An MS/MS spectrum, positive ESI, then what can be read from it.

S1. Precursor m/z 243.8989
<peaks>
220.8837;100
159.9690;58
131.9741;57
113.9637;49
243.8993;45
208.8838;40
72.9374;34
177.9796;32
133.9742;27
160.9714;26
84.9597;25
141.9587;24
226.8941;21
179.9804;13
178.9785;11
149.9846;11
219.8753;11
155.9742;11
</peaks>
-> Likely inorganic or metal-containing ion. RT = 12.2 min

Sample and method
Source: Homo sapiens
Acquired on: Q Exactive
Preparation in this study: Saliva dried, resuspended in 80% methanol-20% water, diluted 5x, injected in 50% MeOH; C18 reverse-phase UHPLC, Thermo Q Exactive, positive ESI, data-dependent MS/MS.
Material: saliva
Time: 10:00 h
Extract: 80% methanol
Project: SEED - Saliva Dataset
Repository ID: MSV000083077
